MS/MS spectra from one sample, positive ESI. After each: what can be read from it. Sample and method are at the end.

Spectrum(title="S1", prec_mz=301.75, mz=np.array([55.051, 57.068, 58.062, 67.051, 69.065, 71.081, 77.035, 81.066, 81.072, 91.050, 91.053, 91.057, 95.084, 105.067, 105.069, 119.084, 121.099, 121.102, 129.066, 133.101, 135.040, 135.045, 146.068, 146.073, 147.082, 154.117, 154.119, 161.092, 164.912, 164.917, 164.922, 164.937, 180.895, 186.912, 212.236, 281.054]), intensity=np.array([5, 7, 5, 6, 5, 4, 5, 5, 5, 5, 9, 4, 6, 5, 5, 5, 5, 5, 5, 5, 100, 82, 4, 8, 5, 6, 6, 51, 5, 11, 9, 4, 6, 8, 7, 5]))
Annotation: No confident match or formula. Retention time: 16.3 min.

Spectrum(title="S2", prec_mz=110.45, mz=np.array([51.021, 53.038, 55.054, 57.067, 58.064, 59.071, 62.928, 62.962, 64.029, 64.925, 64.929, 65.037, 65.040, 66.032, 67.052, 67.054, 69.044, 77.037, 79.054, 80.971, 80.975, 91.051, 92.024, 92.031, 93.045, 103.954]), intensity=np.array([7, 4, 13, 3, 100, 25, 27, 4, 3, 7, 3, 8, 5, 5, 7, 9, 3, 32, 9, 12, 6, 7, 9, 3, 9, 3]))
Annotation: Unknown. Retention time: 16.3 min.

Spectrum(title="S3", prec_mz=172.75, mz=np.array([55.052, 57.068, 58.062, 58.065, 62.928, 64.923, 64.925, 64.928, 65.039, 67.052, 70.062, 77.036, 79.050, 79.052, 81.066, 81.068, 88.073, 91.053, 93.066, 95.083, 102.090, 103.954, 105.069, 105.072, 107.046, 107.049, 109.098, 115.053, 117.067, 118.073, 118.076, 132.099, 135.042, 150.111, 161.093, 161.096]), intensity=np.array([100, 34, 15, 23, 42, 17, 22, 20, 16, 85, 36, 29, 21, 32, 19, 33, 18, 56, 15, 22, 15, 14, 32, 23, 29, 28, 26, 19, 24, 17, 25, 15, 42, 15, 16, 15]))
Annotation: Not annotated. Retention time: 16.3 min.

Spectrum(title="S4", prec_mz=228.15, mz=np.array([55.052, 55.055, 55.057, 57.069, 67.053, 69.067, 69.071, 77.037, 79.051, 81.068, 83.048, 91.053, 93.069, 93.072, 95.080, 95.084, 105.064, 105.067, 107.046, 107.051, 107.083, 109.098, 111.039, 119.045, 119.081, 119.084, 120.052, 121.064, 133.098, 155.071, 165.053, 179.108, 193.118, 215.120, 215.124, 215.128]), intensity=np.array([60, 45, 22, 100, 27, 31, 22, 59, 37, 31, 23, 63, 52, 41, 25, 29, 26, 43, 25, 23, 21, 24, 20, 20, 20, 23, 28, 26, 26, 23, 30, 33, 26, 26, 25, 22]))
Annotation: Small ions: 57.069 C4H9+, 55.055 C4H7+. Retention time: 16.3 min.

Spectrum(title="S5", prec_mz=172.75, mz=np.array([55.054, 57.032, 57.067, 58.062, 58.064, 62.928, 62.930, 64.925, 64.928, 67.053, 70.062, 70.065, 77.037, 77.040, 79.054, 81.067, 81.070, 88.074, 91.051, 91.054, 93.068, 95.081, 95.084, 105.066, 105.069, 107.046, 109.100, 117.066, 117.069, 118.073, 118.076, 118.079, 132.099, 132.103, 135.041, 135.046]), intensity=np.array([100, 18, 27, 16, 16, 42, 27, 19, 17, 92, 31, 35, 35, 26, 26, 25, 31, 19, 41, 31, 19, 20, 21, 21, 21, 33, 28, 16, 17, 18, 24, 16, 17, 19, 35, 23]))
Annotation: No annotation. Retention time: 16.3 min.

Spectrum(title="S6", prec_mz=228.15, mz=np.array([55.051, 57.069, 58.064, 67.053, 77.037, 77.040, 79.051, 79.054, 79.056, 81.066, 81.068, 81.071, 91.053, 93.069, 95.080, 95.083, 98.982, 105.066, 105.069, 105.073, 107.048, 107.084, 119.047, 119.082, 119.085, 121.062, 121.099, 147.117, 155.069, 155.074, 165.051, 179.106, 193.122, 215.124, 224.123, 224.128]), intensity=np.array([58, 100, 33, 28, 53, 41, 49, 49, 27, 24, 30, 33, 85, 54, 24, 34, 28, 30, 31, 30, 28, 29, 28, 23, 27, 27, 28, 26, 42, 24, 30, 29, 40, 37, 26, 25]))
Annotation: Small ions: 147.117 C11H15+, 119.085 C9H11+, 57.069 C4H9+. Retention time: 16.3 min.

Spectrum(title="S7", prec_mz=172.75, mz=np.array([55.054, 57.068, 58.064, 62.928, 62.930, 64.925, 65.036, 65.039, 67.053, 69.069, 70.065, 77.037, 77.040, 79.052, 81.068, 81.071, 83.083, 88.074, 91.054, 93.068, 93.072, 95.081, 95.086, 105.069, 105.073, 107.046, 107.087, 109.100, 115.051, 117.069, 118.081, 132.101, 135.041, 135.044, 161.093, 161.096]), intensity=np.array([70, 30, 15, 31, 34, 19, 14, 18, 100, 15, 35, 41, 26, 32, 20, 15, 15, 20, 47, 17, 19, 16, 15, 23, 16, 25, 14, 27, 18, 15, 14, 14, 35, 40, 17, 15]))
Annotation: No annotation. Retention time: 16.3 min.

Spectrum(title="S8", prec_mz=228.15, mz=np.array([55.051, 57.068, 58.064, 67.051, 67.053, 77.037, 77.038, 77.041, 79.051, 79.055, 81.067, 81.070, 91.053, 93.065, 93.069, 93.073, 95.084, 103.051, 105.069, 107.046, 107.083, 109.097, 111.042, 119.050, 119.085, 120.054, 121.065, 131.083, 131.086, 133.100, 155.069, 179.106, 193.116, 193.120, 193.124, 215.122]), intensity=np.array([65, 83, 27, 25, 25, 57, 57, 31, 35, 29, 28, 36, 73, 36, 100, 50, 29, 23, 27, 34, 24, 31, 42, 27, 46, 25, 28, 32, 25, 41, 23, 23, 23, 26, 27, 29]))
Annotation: Small ions: 119.085 C9H11+, 81.070 C6H9+, 77.038 C6H5+. Retention time: 16.3 min.

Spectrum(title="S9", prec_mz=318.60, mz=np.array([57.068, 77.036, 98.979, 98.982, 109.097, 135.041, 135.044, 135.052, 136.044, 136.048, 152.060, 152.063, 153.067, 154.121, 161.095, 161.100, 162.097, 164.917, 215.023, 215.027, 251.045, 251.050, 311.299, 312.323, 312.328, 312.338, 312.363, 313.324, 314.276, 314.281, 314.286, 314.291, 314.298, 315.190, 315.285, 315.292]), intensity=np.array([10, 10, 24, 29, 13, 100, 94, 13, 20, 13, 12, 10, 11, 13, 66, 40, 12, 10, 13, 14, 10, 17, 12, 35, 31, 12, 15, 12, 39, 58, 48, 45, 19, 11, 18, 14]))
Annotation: Unassigned. Retention time: 16.3 min.

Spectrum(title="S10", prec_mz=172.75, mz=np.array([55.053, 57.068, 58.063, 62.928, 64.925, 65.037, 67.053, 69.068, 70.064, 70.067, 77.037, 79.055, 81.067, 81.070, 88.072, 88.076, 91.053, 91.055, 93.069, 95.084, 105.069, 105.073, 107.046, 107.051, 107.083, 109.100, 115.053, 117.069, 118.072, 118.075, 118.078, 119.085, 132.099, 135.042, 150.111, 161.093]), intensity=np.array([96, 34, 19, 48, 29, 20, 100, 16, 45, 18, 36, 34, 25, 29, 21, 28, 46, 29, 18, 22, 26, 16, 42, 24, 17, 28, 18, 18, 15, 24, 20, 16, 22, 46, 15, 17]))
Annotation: No annotation. Retention time: 16.3 min.

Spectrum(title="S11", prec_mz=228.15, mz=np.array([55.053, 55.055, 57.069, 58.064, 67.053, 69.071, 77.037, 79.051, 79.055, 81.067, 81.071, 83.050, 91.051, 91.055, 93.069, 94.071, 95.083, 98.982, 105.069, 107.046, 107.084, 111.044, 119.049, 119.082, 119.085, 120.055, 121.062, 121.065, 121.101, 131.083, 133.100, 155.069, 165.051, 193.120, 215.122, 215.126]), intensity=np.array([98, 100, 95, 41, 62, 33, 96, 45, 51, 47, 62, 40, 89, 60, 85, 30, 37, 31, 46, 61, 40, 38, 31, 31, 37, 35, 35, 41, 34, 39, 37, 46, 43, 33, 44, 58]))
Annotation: Small ions: 120.055 C6H6N3+, 119.085 C9H11+, 57.069 C4H9+, 55.055 C4H7+. Retention time: 16.3 min.

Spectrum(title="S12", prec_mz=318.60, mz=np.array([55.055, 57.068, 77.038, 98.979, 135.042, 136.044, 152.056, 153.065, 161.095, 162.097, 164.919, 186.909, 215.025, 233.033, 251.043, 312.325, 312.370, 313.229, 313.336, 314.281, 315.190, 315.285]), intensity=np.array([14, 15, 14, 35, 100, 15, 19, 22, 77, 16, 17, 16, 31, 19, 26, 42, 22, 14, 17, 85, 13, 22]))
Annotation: Small ions: 77.038 C6H5+, 55.055 C4H7+. Retention time: 16.3 min.

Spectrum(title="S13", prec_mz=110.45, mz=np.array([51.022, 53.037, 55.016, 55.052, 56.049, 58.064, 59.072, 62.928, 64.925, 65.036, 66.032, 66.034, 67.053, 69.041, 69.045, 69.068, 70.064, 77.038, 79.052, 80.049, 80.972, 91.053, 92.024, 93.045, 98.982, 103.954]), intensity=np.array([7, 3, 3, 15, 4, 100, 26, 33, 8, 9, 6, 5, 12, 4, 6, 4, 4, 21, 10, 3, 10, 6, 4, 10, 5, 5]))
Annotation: No annotation. Retention time: 16.3 min.

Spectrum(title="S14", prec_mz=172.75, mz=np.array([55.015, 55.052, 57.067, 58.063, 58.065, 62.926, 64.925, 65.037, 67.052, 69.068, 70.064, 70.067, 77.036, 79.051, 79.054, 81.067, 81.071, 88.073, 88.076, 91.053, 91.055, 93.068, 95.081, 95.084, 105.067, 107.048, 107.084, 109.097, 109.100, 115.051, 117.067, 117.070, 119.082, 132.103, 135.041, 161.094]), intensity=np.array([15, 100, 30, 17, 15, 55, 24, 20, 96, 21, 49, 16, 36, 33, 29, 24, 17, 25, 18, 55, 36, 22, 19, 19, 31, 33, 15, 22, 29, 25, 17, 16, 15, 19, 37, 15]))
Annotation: No confident match or formula. Retention time: 16.3 min.

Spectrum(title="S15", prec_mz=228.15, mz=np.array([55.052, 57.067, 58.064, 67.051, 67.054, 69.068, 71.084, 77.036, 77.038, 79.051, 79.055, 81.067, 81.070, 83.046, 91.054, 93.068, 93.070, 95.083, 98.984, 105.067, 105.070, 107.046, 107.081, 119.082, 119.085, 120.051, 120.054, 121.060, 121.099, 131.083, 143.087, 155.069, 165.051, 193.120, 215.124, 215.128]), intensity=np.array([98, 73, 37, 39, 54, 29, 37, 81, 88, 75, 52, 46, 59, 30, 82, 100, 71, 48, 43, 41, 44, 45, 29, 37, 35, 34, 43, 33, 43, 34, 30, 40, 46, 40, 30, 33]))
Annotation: Small ions: 119.085 C9H11+, 107.081 C3H11N2O2+, 105.070 C8H9+, 93.070 C7H9+, 91.054 C7H7+, 81.070 C6H9+, 77.038 C6H5+, 67.054 C5H7+. Retention time: 16.3 min.

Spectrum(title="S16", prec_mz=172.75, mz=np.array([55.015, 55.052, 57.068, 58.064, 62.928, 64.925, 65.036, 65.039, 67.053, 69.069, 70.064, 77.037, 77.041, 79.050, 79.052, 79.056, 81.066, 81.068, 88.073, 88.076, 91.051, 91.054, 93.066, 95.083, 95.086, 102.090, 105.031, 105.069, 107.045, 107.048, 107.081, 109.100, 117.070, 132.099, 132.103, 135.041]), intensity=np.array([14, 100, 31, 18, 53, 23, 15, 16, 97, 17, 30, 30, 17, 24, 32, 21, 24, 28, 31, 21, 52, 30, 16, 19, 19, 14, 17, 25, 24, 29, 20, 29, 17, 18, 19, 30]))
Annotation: No confident match or formula. Retention time: 16.3 min.

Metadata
Organism listed for the study: Water
Preparation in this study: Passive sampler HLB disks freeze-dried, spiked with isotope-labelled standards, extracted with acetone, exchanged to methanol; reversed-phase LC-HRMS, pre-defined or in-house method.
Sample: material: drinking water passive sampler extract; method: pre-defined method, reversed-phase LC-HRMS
